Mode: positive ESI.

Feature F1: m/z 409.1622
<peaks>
* mz: 107.0857 | intensity: 129 | label: C8H11+
* mz: 125.0962 | intensity: 999 | label: C8H13O+
* mz: 126.0996 | intensity: 42
* mz: 139.1118 | intensity: 44 | label: C9H15O+
* mz: 169.0861 | intensity: 102 | label: C9H13O3+
* mz: 209.0575 | intensity: 21
* mz: 223.0733 | intensity: 523 | label: C13H12NaO2+
* mz: 241.0840 | intensity: 83 | label: C13H14NaO3+
</peaks>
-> Tentative composition C22H26NaO6+. Retention 226 s.

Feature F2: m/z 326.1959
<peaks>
* mz: 109.1013 | intensity: 748 | label: C8H13+
* mz: 111.1168 | intensity: 180 | label: C8H15+
* mz: 114.0551 | intensity: 999 | label: C5H8NO2+
* mz: 137.0599 | intensity: 262 | label: C8H9O2+
* mz: 137.0960 | intensity: 156 | label: C9H13O+
* mz: 152.0708 | intensity: 356 | label: C8H10NO2+
* mz: 154.0862 | intensity: 204 | label: C8H12NO2+
* mz: 154.1227 | intensity: 802 | label: C9H16NO+
* mz: 166.1228 | intensity: 213 | label: C10H16NO+
* mz: 168.1021 | intensity: 211 | label: C9H14NO2+
* mz: 172.0968 | intensity: 204 | label: C8H14NO3+
* mz: 180.0656 | intensity: 201 | label: C9H10NO3+
* mz: 198.0761 | intensity: 192 | label: C9H12NO4+
* mz: 224.1647 | intensity: 425 | label: C13H22NO2+
* mz: 286.1052 | intensity: 753
* mz: 290.1751 | intensity: 562 | label: C17H24NO3+
* mz: 308.1854 | intensity: 346 | label: C17H26NO4+
* mz: 326.1964 | intensity: 558 | label: C17H28NO5+ precursor
</peaks>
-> [M+H-H2O]+ of C17H29NO6; a weak lead is CCC=C(C)C(O)C(C)C(=O)NCC(=O)C(C)C(O)C(C)C(=O)O or something close to it. Retention 226 s.
Structure candidates, most likely first: 0.30 CCC=C(C)C(O)C(C)C(=O)NCC(=O)C(C)C(O)C(C)C(=O)O as [M+H-H2O]+; 0.10 CCC(O)C(C)=CC(C)C(=O)NCC(=O)C(C)C(O)C(C)C(=O)O as [M+H-H2O]+; 0.05 CC=CC(C)=CC(C)C(=O)NCC(=O)C(C)C(O)C(C)C(=O)O as [M+H]+ (in silico); 0.03 Alpiniamide C, CCC=C(C)C(O)C(C)C(=O)NCC(=O)C(C)=CC(C)C(=O)O as [M+H]+; 0.52 none of these

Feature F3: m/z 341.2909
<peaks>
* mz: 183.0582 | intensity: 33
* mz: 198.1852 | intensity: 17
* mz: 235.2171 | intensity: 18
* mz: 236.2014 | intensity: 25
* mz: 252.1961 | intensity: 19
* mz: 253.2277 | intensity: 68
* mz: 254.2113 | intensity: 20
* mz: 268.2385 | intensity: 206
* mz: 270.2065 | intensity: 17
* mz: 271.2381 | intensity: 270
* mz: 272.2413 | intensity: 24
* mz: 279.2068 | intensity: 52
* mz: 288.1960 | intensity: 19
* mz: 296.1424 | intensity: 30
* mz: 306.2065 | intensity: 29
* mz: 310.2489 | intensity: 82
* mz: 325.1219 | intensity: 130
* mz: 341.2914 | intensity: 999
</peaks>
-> Losses from the precursor: CH5N to 310.2489. No confident formula. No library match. Retention 227 s.

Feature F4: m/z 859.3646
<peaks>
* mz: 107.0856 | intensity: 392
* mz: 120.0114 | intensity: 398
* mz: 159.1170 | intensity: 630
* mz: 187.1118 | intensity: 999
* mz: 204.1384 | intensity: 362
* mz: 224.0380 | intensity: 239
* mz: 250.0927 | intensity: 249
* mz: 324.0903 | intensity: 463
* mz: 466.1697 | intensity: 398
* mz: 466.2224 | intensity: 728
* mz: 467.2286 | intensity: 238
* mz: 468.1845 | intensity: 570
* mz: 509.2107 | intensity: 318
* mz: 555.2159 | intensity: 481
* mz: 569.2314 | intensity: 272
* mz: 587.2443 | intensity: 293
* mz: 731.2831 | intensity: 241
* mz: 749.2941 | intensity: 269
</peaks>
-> By mass alone: 159.1170 C12H15+, 107.0856 C8H11+. No confident formula. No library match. Retention 227 s.

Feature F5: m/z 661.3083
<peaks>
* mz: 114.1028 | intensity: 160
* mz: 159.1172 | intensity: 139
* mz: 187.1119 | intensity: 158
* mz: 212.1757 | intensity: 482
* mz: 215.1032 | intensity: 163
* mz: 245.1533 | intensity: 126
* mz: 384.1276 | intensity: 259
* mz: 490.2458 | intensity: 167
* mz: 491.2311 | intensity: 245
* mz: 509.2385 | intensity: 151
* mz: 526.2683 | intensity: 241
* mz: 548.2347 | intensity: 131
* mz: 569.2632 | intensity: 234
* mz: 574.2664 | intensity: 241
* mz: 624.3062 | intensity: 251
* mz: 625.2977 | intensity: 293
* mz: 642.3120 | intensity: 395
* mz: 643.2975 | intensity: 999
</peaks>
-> Losses from the precursor: H2O to 643.2975. By mass alone: 159.1172 C12H15+, 114.1028 C5H12N3+. No confident formula. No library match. Retention 228 s.

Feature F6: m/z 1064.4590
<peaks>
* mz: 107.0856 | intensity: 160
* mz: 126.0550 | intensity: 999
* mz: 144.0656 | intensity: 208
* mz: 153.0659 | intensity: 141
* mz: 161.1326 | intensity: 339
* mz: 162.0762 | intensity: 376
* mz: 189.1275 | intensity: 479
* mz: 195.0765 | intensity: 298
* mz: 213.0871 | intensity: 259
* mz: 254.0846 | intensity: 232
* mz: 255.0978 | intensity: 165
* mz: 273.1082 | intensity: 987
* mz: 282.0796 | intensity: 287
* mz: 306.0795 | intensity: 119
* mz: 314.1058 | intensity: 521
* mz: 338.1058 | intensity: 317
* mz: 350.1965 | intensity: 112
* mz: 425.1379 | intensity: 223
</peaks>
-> By mass alone: 162.0762 C6H12NO4+, 161.1326 C12H17+, 153.0659 C7H9N2O2+, 144.0656 C6H10NO3+, 126.0550 C6H8NO2+, 107.0856 C8H11+. No confident formula. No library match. Retention 228 s.

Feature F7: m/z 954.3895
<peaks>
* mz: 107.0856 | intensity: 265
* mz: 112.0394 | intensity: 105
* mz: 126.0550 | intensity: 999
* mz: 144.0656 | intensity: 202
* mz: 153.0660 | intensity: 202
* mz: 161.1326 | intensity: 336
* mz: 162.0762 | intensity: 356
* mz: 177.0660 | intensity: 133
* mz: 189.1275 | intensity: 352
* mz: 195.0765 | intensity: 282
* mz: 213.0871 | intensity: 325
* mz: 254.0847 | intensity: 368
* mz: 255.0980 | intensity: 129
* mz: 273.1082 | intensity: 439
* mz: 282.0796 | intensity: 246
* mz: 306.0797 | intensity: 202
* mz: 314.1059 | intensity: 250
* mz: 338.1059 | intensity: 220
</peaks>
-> By mass alone: 162.0762 C6H12NO4+, 161.1326 C12H17+, 153.0660 C7H9N2O2+, 144.0656 C6H10NO3+, 126.0550 C6H8NO2+, 112.0394 C5H6NO2+, 107.0856 C8H11+. No confident formula. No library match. Retention 228 s.

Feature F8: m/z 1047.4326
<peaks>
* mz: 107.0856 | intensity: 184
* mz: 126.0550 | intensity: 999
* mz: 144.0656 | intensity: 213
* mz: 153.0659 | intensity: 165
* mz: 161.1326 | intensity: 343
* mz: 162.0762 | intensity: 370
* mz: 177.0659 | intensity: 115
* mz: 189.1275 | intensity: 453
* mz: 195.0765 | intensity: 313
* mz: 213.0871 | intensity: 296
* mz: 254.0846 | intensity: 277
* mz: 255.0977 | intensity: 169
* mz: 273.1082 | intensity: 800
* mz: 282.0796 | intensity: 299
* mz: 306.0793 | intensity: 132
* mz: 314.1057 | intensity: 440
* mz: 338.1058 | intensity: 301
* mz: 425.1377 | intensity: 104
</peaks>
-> By mass alone: 162.0762 C6H12NO4+, 161.1326 C12H17+, 153.0659 C7H9N2O2+, 144.0656 C6H10NO3+, 126.0550 C6H8NO2+, 107.0856 C8H11+. No confident formula. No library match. Retention 229 s.

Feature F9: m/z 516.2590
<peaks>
* mz: 110.0601 | intensity: 158 | label: C6H8NO+
* mz: 149.0962 | intensity: 649 | label: C10H13O+
* mz: 159.0806 | intensity: 228 | label: C11H11O+
* mz: 159.1169 | intensity: 228 | label: C12H15+
* mz: 161.0598 | intensity: 220 | label: C10H9O2+
* mz: 167.0340 | intensity: 208 | label: C8H7O4+
* mz: 173.0963 | intensity: 277 | label: C12H13O+
* mz: 175.0754 | intensity: 91 | label: C11H11O2+
* mz: 175.1118 | intensity: 172 | label: C12H15O+
* mz: 185.0961 | intensity: 129 | label: C13H13O+
* mz: 187.1117 | intensity: 330 | label: C13H15O+
* mz: 191.0703 | intensity: 999 | label: C11H11O3+
* mz: 199.1116 | intensity: 88 | label: C14H15O+
* mz: 201.0910 | intensity: 95 | label: C13H13O2+
* mz: 203.1068 | intensity: 119 | label: C13H15O2+
* mz: 205.0860 | intensity: 231 | label: C12H13O3+
* mz: 217.1222 | intensity: 128 | label: C14H17O2+
* mz: 235.0964 | intensity: 106 | label: C13H15O4+
</peaks>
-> Tentative composition C28H38NO8+. Retention 229 s.

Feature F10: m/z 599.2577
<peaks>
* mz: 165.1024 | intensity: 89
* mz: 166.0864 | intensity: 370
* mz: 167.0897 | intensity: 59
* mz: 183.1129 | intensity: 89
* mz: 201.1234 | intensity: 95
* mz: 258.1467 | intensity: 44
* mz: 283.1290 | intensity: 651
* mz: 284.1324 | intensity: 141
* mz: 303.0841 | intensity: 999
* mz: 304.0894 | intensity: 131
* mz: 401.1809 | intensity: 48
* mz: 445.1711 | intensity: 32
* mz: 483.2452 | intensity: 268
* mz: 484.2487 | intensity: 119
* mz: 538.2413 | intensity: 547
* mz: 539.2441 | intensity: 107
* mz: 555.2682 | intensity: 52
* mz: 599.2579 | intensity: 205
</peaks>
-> By mass alone: 166.0864 C9H12NO2+, 165.1024 C9H13N2O+. No confident formula. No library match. Retention 230 s.

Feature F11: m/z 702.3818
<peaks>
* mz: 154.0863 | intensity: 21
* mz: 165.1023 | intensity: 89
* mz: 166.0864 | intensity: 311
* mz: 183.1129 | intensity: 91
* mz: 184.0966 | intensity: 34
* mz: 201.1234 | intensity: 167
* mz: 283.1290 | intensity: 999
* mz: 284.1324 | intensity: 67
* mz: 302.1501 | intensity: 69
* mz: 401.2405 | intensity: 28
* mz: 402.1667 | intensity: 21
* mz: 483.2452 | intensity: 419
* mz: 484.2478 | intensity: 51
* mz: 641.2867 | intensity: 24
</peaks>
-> By mass alone: 166.0864 C9H12NO2+, 165.1023 C9H13N2O+. Ranked ion formulas (unconfirmed): C40H50F2N5O4+, score 0.40; C37H51F3N5O5+, score 0.14. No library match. Retention 230 s.

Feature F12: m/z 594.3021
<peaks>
* mz: 107.0857 | intensity: 298 | label: C8H11+
* mz: 110.0601 | intensity: 243 | label: C6H8NO+
* mz: 149.0962 | intensity: 607 | label: C10H13O+
* mz: 159.0806 | intensity: 167 | label: C11H11O+
* mz: 159.1169 | intensity: 455 | label: C12H15+
* mz: 161.0598 | intensity: 133 | label: C10H9O2+
* mz: 161.1326 | intensity: 164 | label: C12H17+
* mz: 167.0339 | intensity: 145 | label: C8H7O4+
* mz: 173.0962 | intensity: 228 | label: C12H13O+
* mz: 175.1120 | intensity: 141 | label: C12H15O+
* mz: 187.1119 | intensity: 976 | label: C13H15O+
* mz: 189.1275 | intensity: 199 | label: C13H17O+
* mz: 191.0703 | intensity: 999 | label: C11H11O3+
* mz: 204.1384 | intensity: 333 | label: C13H18NO+
* mz: 205.0862 | intensity: 238 | label: C12H13O3+
* mz: 221.0810 | intensity: 114 | label: C12H13O4+
* mz: 235.0966 | intensity: 183 | label: C13H15O4+
* mz: 467.2070 | intensity: 140 | label: C27H31O7+
</peaks>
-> Tentative composition C29H44N3O10+. Retention 230 s.
Structure candidates for C29H40N2O10 [M+NH4]+, most likely first: 0.18 Geldanamycin B, COC1=C2CC(C)CC(OC)C(O)C(C)C=C(C)C(OC(N)=O)C(OC)C=CC=C(C)C(=O)NC(=C2O)C(=O)C1=O; 0.05 COC1C=CC=C(C)C(=O)NC2=CC(=O)C3(OC)OC3(CC(C)CC(OC)C(O)C(C)C=C(C)C1OC(N)=O)C2=O; 0.77 none of these

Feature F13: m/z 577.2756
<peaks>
* mz: 107.0856 | intensity: 252 | label: C8H11+
* mz: 110.0601 | intensity: 189 | label: C6H8NO+
* mz: 149.0962 | intensity: 526 | label: C10H13O+
* mz: 159.0806 | intensity: 237 | label: C11H11O+
* mz: 159.1171 | intensity: 491 | label: C12H15+
* mz: 161.0599 | intensity: 216 | label: C10H9O2+
* mz: 167.0338 | intensity: 182 | label: C8H7O4+
* mz: 173.0963 | intensity: 222 | label: C12H13O+
* mz: 175.1117 | intensity: 160 | label: C12H15O+
* mz: 185.0964 | intensity: 164 | label: C13H13O+
* mz: 187.1119 | intensity: 928 | label: C13H15O+
* mz: 191.0703 | intensity: 999 | label: C11H11O3+
* mz: 204.1384 | intensity: 235 | label: C13H18NO+
* mz: 205.0861 | intensity: 238 | label: C12H13O3+
* mz: 217.1225 | intensity: 116 | label: C14H17O2+
* mz: 235.0971 | intensity: 133 | label: C13H15O4+
* mz: 409.1966 | intensity: 206 | label: C20H29N2O7+
* mz: 577.2753 | intensity: 742 | label: C29H41N2O10+ precursor
</peaks>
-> Tentative composition C29H41N2O10+. Retention 230 s.
Structure candidates for C29H40N2O10 [M+H]+, most likely first: 0.14 Geldanamycin B, COC1=C2CC(C)CC(OC)C(O)C(C)C=C(C)C(OC(N)=O)C(OC)C=CC=C(C)C(=O)NC(=C2O)C(=O)C1=O; 0.04 COC1C=CC=C(C)C(=O)NC2=CC(=O)C3(OC)OC3(CC(C)CC(OC)C(O)C(C)C=C(C)C1OC(N)=O)C2=O; 0.82 none of these

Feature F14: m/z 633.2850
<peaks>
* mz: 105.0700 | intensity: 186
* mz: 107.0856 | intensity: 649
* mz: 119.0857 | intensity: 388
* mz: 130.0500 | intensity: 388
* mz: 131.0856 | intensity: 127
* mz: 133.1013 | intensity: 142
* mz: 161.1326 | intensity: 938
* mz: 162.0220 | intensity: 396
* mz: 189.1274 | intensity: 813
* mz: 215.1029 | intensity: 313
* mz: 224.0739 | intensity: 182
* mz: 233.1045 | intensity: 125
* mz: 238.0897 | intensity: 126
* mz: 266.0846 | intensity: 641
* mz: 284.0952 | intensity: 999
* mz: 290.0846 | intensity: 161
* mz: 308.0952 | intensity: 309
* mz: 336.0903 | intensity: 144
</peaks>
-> By mass alone: 161.1326 C12H17+, 133.1013 C10H13+, 131.0856 C10H11+, 130.0500 C5H8NO3+, 119.0857 C9H11+, 107.0856 C8H11+, 105.0700 C8H9+. No confident formula. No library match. Retention 231 s.

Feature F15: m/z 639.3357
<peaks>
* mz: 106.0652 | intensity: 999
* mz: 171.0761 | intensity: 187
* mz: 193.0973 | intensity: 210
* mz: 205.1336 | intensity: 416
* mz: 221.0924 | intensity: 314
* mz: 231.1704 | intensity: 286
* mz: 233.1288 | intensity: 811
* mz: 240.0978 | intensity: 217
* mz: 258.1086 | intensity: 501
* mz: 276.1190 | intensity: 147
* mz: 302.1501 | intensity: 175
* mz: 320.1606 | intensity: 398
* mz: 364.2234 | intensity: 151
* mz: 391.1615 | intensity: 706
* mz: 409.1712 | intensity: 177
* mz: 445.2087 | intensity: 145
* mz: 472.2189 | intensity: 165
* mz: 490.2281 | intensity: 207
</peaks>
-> By mass alone: 171.0761 C7H11N2O3+, 106.0652 C7H8N+. No confident formula. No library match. Retention 231 s.

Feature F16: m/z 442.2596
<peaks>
* mz: 105.0701 | intensity: 108 | label: C8H9+
* mz: 107.0856 | intensity: 999 | label: C8H11+
* mz: 108.0890 | intensity: 58
* mz: 119.0857 | intensity: 161 | label: C9H11+
* mz: 121.1013 | intensity: 46 | label: C9H13+
* mz: 131.0856 | intensity: 83 | label: C10H11+
* mz: 133.1014 | intensity: 186 | label: C10H13+
* mz: 135.1169 | intensity: 68 | label: C10H15+
* mz: 147.0804 | intensity: 43 | label: C10H11O+
* mz: 147.1170 | intensity: 68 | label: C11H15+
* mz: 159.0919 | intensity: 92
* mz: 161.0961 | intensity: 110 | label: C11H13O+
* mz: 161.1326 | intensity: 517 | label: C12H17+
* mz: 171.1168 | intensity: 66 | label: C13H15+
* mz: 189.1275 | intensity: 622 | label: C13H17O+
* mz: 190.1307 | intensity: 59
* mz: 204.1021 | intensity: 335 | label: C12H14NO2+
* mz: 442.2587 | intensity: 61 | label: C26H36NO5+ precursor
</peaks>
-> Tentative composition C26H36NO5+. Retention 234 s.

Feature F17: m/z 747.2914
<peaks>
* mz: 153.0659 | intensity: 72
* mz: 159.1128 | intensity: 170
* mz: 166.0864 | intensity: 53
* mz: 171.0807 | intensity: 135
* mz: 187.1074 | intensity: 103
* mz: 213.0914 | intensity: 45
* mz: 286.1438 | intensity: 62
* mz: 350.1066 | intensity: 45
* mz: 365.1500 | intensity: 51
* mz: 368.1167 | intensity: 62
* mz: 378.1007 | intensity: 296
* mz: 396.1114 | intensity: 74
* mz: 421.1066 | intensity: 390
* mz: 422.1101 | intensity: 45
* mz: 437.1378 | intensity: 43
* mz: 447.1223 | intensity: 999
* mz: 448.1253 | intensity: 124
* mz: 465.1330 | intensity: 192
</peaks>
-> By mass alone: 166.0864 C9H12NO2+, 159.1128 C7H15N2O2+, 153.0659 C7H9N2O2+. Ranked ion formulas (unconfirmed): C43H43N2O10+, score 0.23. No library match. Retention 236 s.

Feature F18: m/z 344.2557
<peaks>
* mz: 132.1020 | intensity: 24
* mz: 185.1649 | intensity: 999 | label: C10H21N2O+
* mz: 186.1683 | intensity: 44
* mz: 213.1598 | intensity: 297 | label: C11H21N2O2+
* mz: 231.1705 | intensity: 135 | label: C11H23N2O3+
</peaks>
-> [M+H]+ of C17H33N3O4; a weak lead is Ile-Val-Leu, CCC(C)C(N)C(=O)NC(C(=O)NC(CC(C)C)C(=O)O)C(C)C or something close to it. Likely class: Polypeptides. Retention 237 s.

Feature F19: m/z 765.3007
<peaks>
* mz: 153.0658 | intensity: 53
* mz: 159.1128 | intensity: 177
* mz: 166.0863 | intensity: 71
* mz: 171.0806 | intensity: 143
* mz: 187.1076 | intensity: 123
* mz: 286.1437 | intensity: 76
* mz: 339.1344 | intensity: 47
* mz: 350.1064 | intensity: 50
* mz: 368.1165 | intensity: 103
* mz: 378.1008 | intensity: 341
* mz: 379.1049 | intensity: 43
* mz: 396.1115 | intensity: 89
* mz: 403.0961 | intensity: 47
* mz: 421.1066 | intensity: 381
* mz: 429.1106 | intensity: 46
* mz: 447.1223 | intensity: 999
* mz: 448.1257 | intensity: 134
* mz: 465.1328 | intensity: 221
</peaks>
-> By mass alone: 166.0863 C9H12NO2+, 159.1128 C7H15N2O2+, 153.0658 C7H9N2O2+. No confident formula. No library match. Retention 237 s.

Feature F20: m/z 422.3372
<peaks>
* mz: 100.0870 | intensity: 67 | label: C4H10N3+
* mz: 101.0948 | intensity: 216
* mz: 111.0804 | intensity: 55 | label: C7H11O+
* mz: 114.1027 | intensity: 452 | label: C5H12N3+
* mz: 115.1104 | intensity: 69
* mz: 123.0805 | intensity: 168 | label: C8H11O+
* mz: 128.1185 | intensity: 100 | label: C6H14N3+
* mz: 157.1575 | intensity: 145
* mz: 169.0859 | intensity: 152 | label: C9H13O3+
* mz: 172.1446 | intensity: 146 | label: C8H18N3O+
* mz: 186.1602 | intensity: 155 | label: C9H20N3O+
* mz: 212.1758 | intensity: 999 | label: C11H22N3O+
* mz: 284.2332 | intensity: 117 | label: C15H30N3O2+
* mz: 388.3328 | intensity: 76
* mz: 390.3108 | intensity: 64 | label: C23H40N3O2+
* mz: 404.3275 | intensity: 203 | label: C24H42N3O2+
* mz: 405.3337 | intensity: 55
* mz: 422.3379 | intensity: 322 | label: C24H44N3O3+ precursor
</peaks>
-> Tentative composition C24H44N3O3+. Retention 239 s.

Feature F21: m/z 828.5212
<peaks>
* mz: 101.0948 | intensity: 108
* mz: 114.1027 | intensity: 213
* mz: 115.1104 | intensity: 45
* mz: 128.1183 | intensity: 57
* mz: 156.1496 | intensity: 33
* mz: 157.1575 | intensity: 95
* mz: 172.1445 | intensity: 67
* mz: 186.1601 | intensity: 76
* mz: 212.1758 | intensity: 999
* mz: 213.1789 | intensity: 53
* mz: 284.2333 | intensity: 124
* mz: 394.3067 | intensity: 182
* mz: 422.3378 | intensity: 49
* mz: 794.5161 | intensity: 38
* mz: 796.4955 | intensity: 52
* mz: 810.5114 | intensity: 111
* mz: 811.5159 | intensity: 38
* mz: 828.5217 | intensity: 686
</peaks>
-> Losses from the precursor: H2O to 810.5114. By mass alone: 172.1445 C8H18N3O+, 128.1183 C6H14N3+, 114.1027 C5H12N3+. No confident formula. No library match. Retention 240 s.

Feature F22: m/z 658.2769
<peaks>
* mz: 107.0856 | intensity: 27
* mz: 189.1274 | intensity: 40
* mz: 565.2344 | intensity: 61 | label: C29H38N2NaO6S+
* mz: 579.2502 | intensity: 123 | label: C30H40N2NaO6S+
* mz: 580.2535 | intensity: 25
* mz: 596.2766 | intensity: 30
* mz: 597.2608 | intensity: 999 | label: C30H42N2NaO7S+
* mz: 598.2640 | intensity: 202
* mz: 614.2872 | intensity: 94 | label: C30H45N3NaO7S+
* mz: 658.2770 | intensity: 100 | label: C31H45N3NaO9S+ precursor
</peaks>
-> Ion C31H45N3NaO9S+, likely [M+Na]+ of C31H45N3O9S; structure open. Retention 240 s.
Structure candidates for C31H45N3O9S [M+Na]+, most likely first: 0.46 4,5-Dihydrothiazinogeldanamycin, COc1c2c(O)c(c3c1NC(=O)CS3)NC(=O)C(C)=CCCC(OC)C(OC(N)=O)C(C)=CC(C)C(O)C(OC)CC(C)C2; 0.54 none of these

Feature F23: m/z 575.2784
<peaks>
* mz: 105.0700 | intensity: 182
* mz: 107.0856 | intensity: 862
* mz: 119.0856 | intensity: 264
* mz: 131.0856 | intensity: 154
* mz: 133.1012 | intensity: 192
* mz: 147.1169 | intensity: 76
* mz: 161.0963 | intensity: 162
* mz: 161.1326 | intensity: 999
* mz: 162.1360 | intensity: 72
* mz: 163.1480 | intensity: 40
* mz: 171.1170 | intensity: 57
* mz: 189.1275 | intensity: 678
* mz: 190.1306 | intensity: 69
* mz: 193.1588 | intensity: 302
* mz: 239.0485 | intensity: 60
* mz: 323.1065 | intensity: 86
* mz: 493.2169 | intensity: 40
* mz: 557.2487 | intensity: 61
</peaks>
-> By mass alone: 171.1170 C13H15+, 161.1326 C12H17+, 147.1169 C11H15+, 133.1012 C10H13+, 131.0856 C10H11+, 119.0856 C9H11+, 107.0856 C8H11+, 105.0700 C8H9+. Ranked ion formulas (unconfirmed): C30H43N2O7S+, score 0.30; C38H39O5+, score 0.23. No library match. Retention 240 s.

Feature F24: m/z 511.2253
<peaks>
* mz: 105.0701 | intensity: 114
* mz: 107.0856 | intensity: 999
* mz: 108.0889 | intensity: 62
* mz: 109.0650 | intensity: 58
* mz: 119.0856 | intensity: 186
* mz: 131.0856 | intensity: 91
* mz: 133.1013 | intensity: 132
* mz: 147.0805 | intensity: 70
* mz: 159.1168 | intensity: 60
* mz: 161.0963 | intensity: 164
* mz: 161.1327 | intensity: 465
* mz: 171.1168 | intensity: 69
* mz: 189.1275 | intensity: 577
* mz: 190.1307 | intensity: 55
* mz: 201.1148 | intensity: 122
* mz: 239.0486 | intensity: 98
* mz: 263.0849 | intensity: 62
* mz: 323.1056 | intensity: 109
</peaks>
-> By mass alone: 171.1168 C13H15+, 161.1327 C12H17+, 159.1168 C12H15+, 133.1013 C10H13+, 131.0856 C10H11+, 119.0856 C9H11+, 109.0650 C7H9O+, 107.0856 C8H11+, 105.0701 C8H9+. Ranked ion formulas (unconfirmed): C19H35N4O12+, score 0.14; C28H35N2O5S+, score 0.11. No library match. Retention 240 s.

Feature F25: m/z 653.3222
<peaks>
* mz: 105.0700 | intensity: 54 | label: C8H9+
* mz: 107.0856 | intensity: 428 | label: C8H11+
* mz: 119.0856 | intensity: 97 | label: C9H11+
* mz: 120.0808 | intensity: 46 | label: C8H10N+
* mz: 131.0856 | intensity: 94 | label: C10H11+
* mz: 133.1012 | intensity: 78 | label: C10H13+
* mz: 161.0963 | intensity: 111 | label: C11H13O+
* mz: 161.1326 | intensity: 494 | label: C12H17+
* mz: 189.1274 | intensity: 999 | label: C13H17O+
* mz: 190.1307 | intensity: 77
* mz: 219.1492 | intensity: 48 | label: C13H19N2O+
* mz: 240.0980 | intensity: 54 | label: C10H14N3O4+
* mz: 247.1442 | intensity: 48 | label: C14H19N2O2+
* mz: 258.1086 | intensity: 76 | label: C10H16N3O5+
* mz: 323.1061 | intensity: 92
* mz: 405.1770 | intensity: 86 | label: C19H25N4O6+
* mz: 493.2158 | intensity: 61 | label: C28H33N2O4S+
* mz: 511.2263 | intensity: 65 | label: C28H35N2O5S+
</peaks>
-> Ion C31H49N4O9S+, likely [M+NH4]+ of C31H45N3O9S; structure open. This ion alone may not settle the call. Retention 241 s.

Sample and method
Organism: Streptomyces sp.
Instrument: Q Exactive
Material: culture extract
Medium: ISP-2 agar
Method: C18 reversed phase, positive mode DDA, Q Exactive
Extract: methanol
Time: 14 days
Data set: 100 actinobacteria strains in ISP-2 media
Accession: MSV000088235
